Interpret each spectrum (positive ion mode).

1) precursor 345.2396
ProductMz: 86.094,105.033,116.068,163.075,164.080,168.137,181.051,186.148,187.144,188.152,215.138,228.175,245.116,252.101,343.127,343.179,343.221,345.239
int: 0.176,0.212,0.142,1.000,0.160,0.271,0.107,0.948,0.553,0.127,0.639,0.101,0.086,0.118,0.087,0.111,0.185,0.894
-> Small ions: 168.137 C10H18NO+. Formula: undetermined. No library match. Observed at 2.4 min.

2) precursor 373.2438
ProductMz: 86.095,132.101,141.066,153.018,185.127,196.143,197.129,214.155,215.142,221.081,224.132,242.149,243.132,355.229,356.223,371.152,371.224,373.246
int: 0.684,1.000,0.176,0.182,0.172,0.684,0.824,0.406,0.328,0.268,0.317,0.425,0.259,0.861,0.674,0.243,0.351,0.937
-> Small ions: 132.101 C6H14NO2+. Formula: undetermined. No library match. Observed at 2.4 min.

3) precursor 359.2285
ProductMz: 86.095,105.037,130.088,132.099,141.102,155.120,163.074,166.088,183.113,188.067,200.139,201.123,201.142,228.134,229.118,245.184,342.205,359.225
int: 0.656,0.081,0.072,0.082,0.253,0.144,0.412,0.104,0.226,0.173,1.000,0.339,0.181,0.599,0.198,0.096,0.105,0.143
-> Tentatively Asn-Leu-Ile, CCC(C)C(NC(=O)C(CC(C)C)NC(=O)C(N)CC(N)=O)C(=O)O or a related isomer (C16H30N4O5, [M+H]+). Class: Polypeptides. Confidence 0.52. Observed at 2.4 min.
Peaks:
  m/z 141.102 C7H13N2O+
  m/z 163.074 C10H11O2+ loss of C6H20N4O3
  m/z 201.123 C9H17N2O3+ loss of C7H14N2O2
  m/z 228.134 C10H18N3O3+ loss of C6H13NO2
  m/z 245.184 C12H25N2O3+ loss of C4H6N2O2
  m/z 359.225 precursor

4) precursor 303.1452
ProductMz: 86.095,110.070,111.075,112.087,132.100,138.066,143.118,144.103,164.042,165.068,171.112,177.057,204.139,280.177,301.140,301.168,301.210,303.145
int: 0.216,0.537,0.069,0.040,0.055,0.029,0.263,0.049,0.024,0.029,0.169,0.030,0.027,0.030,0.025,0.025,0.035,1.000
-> Small ions: 171.112 C8H15N2O2+, 143.118 C7H15N2O+, 110.070 C5H8N3+. Formula: undetermined. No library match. Observed at 2.5 min.

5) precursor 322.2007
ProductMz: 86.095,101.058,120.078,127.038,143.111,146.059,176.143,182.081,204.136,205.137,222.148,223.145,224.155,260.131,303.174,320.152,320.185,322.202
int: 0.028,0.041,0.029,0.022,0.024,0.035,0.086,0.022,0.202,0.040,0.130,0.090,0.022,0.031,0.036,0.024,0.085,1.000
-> Precursor loses C6H10O4 to 176.143. Formula: undetermined. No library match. Observed at 2.5 min.

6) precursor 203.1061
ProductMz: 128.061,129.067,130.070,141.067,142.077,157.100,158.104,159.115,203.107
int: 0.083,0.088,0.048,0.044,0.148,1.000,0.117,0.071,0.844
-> Precursor loses CH2O2 to 157.100. Small ions: 157.100 C12H13+. Formula candidates: C13H15O2+ (score 0.76, explains 34%). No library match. Observed at 2.7 min.

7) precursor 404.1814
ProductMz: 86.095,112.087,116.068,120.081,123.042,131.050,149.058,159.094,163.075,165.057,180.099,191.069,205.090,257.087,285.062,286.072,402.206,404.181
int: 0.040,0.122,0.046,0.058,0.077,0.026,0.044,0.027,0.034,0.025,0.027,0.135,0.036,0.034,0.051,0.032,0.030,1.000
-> Small ions: 120.081 C8H10N+, 112.087 C5H10N3+. Formula: undetermined. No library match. Observed at 2.7 min.

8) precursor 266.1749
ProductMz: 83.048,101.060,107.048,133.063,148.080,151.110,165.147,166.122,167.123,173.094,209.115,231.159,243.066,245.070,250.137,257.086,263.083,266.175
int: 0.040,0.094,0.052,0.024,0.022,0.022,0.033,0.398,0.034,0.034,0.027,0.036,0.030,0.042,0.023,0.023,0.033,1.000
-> Likely formula C15H23NO3 ([M+H]+, ion C15H24NO3+). Confidence 0.80. Observed at 2.9 min.
Peaks:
  m/z 83.048 C5H7O+ loss of C10H17NO2
  m/z 101.060 C5H9O2+ loss of C10H15NO
  m/z 107.048 C7H7O+ loss of C8H17NO2
  m/z 151.110 C10H15O+ loss of C5H9NO2
  m/z 166.122 C10H16NO+ loss of C5H8O2
  m/z 266.175 precursor

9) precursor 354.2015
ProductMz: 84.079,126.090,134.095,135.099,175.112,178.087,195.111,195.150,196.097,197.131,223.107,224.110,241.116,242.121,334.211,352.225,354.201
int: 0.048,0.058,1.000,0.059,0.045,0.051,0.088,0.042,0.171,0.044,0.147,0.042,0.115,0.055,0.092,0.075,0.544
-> Formula candidates: C17H28N3O5+ (score 0.56, explains 41%). Top candidate: [M+H]+ of C17H27N3O5. Under C17H28N3O5+: assigned ions: 241.116 C11H17N2O4+, 223.107 C11H15N2O3+, 197.131 C15H17+, 196.097 C10H14NO3+, 134.095 C9H12N+, 126.090 C7H12NO+. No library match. Observed at 3.0 min.

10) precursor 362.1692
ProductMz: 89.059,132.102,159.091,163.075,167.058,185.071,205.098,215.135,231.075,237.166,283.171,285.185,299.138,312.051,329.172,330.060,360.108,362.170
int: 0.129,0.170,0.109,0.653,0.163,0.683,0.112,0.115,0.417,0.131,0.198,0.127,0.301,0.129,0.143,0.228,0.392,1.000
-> Ion formula probably C18H24N3O5+. A better scan would help confirm this. Observed at 3.0 min.

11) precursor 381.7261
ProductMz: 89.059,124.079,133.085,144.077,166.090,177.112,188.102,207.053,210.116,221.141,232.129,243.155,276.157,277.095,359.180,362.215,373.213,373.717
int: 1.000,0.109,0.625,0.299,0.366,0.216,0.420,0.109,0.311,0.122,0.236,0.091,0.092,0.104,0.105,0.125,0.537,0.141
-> Small ions: 133.085 C6H13O3+, 89.059 C4H9O2+. Formula: undetermined. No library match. Observed at 3.0 min.

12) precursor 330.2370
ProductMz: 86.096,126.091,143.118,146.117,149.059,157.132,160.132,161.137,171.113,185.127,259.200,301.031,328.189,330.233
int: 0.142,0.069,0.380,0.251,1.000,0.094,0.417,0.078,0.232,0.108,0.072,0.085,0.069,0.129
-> Small ions: 160.132 C8H18NO2+, 157.132 C8H17N2O+, 146.117 C7H16NO2+, 143.118 C7H15N2O+, 126.091 C7H12NO+, 86.096 C5H12N+. Formula: undetermined. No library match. Observed at 3.0 min.

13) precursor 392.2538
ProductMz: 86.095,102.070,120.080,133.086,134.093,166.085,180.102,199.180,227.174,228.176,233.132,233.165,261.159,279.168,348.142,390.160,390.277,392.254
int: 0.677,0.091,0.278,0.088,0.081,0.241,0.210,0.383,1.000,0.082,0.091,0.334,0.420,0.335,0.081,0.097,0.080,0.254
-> Tentatively Leu-Ile-Phe, CCC(C)C(NC(=O)C(N)CC(C)C)C(=O)NC(Cc1ccccc1)C(=O)O or a related isomer (C21H33N3O4, [M+H]+). Class: Polypeptides. Confidence 0.52. Observed at 3.0 min.
Ranked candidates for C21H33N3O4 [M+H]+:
  Leu-Leu-Phe, CC(C)CC(N)C(=O)NC(CC(C)C)C(=O)NC(Cc1ccccc1)C(=O)O, p=0.14
  Ile-Leu-Phe, CCC(C)C(N)C(=O)NC(CC(C)C)C(=O)NC(Cc1ccccc1)C(=O)O, p=0.05
  Ile-Ile-Phe, CCC(C)C(N)C(=O)NC(C(=O)NC(Cc1ccccc1)C(=O)O)C(C)CC, p=0.04
  Leu-Ile-Phe, CCC(C)C(NC(=O)C(N)CC(C)C)C(=O)NC(Cc1ccccc1)C(=O)O, p=0.03
  none of these, p=0.74
Peaks:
  m/z 86.095 C5H12N+
  m/z 120.080 C8H10N+
  m/z 166.085 C9H12NO2+
  m/z 180.102 C10H14NO2+
  m/z 199.180 C11H23N2O+ loss of C10H11NO3
  m/z 227.174 C12H23N2O2+ loss of C9H11NO2
  m/z 233.132 C18H17+ loss of C3H17N3O4
  m/z 261.159 C15H21N2O2+ loss of C6H13NO2
  m/z 279.168 C15H23N2O3+ loss of C6H11NO
  m/z 392.254 precursor

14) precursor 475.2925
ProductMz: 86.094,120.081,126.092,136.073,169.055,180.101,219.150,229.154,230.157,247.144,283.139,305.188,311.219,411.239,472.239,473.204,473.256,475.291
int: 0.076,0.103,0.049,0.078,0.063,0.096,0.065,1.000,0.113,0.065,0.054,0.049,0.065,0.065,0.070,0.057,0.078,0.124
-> Ion formula probably C25H39N4O5+. A better scan would help confirm this. Confidence 0.73. Observed at 3.1 min.
Peaks:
  m/z 180.101 C10H14NO2+
  m/z 229.154 C11H21N2O3+
  m/z 283.139 C12H19N4O4+ loss of C13H20O
  m/z 305.188 C22H25O+ loss of C3H14N4O4
  m/z 311.219 C18H31O4+ loss of C7H8N4O
  m/z 475.291 precursor

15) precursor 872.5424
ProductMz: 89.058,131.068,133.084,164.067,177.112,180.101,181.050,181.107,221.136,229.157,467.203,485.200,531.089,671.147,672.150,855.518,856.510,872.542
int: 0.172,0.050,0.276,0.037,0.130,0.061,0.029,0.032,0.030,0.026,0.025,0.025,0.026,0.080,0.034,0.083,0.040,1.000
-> Formula: undetermined. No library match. Observed at 3.2 min.

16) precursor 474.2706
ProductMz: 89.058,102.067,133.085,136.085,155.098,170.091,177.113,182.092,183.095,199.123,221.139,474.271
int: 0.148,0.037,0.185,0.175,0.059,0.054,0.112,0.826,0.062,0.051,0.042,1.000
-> Small ions: 170.091 C7H12N3O2+, 133.085 C6H13O3+. Formula: undetermined. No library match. Observed at 3.2 min.

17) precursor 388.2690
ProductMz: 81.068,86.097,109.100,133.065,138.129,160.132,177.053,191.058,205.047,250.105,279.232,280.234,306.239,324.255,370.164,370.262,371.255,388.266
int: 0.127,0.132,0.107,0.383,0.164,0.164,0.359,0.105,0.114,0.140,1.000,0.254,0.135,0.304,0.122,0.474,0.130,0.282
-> Small ions: 160.132 C8H18NO2+, 109.100 C8H13+. Formula: undetermined. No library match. Observed at 3.3 min.

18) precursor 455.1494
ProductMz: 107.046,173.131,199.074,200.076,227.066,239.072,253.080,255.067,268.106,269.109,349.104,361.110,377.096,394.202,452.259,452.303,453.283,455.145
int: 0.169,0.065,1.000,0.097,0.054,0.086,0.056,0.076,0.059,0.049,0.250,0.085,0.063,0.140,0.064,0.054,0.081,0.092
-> Likely formula C28H22O6 ([M+H]+, ion C28H23O6+). Confidence 0.81. Observed at 3.3 min.
Ranked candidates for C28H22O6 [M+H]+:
  delta-viniferin, Oc1ccc(C2Oc3ccc(C=Cc4cc(O)cc(O)c4)cc3C2c2cc(O)cc(O)c2)cc1, p=0.22
  epsilon-viniferin, Oc1ccc(C=Cc2cc(O)cc3c2C(c2cc(O)cc(O)c2)C(c2ccc(O)cc2)O3)cc1, p=0.10
  Oc1ccc(C=Cc2cc(O)cc3c2C(c2ccc(O)cc2O)C(c2ccc(O)cc2)O3)cc1, p=0.05
  none of these, p=0.63
Peaks:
  m/z 199.074 C13H11O2+
  m/z 349.104 C21H17O5+ loss of C7H6O
  m/z 455.145 precursor

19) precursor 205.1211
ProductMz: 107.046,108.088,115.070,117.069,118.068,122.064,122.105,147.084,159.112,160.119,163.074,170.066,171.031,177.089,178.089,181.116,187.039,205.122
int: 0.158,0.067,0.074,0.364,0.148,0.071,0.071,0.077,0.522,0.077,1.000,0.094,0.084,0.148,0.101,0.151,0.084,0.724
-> [M+H-H2O]+ of C13H18O3, probably 2-Hydroxyibuprofen, CC(C(=O)O)c1ccc(CC(C)(C)O)cc1. Class: Phenylpropanoic acids. A better scan would help confirm this. Confidence 0.78. Observed at 3.4 min.
Ranked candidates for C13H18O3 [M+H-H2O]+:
  2-Hydroxyibuprofen, CC(C(=O)O)c1ccc(CC(C)(C)O)cc1, p=0.78
  none of these, p=0.22
Peaks:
  m/z 117.069 C9H9+ loss of C4H8O2
  m/z 163.074 C10H11O2+ loss of C3H6
  m/z 205.122 precursor

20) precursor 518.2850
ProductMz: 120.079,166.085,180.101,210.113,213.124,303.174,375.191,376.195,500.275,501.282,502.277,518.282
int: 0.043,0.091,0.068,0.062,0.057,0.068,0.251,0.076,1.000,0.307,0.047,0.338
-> Ion formula probably C23H46NNaO8P+. Another ion of the same compound would help confirm this. Observed at 3.4 min.

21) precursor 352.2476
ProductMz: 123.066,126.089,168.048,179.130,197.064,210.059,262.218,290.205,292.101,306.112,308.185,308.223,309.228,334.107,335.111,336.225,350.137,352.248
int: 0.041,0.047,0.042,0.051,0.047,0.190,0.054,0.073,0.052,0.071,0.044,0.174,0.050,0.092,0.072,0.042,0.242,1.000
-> Ion formula probably C20H34NO4+. Observed at 3.5 min.

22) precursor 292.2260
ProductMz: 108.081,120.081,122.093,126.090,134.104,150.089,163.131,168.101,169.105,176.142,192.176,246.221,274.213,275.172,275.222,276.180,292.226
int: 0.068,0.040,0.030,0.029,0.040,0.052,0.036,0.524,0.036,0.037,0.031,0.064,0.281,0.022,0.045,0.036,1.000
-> The ion is C18H30NO2+. A better scan would help confirm this. Confidence 0.90. Observed at 3.6 min.
Peaks:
  m/z 108.081 C7H10N+ loss of C11H20O2
  m/z 120.081 C8H10N+ loss of C10H20O2
  m/z 126.090 C7H12NO+ loss of C11H18O
  m/z 168.101 C9H14NO2+ loss of C9H16
  m/z 176.142 C12H18N+ loss of C6H12O2
  m/z 246.221 C17H28N+ loss of CH2O2
  m/z 292.226 precursor

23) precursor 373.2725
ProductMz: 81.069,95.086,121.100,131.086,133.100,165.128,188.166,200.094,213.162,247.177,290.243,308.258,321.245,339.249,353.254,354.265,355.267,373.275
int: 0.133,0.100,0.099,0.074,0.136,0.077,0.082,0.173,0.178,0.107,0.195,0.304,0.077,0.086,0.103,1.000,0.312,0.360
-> The ion is C24H37O3+. A better scan would help confirm this. Some main peaks are unassigned, so the spectrum may be mixed. Observed at 3.6 min.

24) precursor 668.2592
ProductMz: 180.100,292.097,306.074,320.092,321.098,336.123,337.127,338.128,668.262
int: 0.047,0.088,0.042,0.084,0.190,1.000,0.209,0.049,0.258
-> Formula candidates: C37H38N3O9+ (score 0.14, explains 100%). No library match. Observed at 3.6 min.

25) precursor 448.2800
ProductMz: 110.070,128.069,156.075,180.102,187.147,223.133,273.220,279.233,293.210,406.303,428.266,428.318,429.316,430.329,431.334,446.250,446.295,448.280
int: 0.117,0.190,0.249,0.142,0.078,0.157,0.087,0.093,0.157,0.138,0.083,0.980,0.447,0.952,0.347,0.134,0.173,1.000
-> Small ions: 110.070 C5H8N3+. Formula: undetermined. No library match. Observed at 3.6 min.

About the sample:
Sample origin: Homo sapiens
Instrument: maXis
Preparation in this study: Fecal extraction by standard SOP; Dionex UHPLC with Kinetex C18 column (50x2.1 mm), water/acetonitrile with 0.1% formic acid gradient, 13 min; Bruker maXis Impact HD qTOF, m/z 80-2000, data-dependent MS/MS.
Material: feces
Data set: Danone fermentation study
Repository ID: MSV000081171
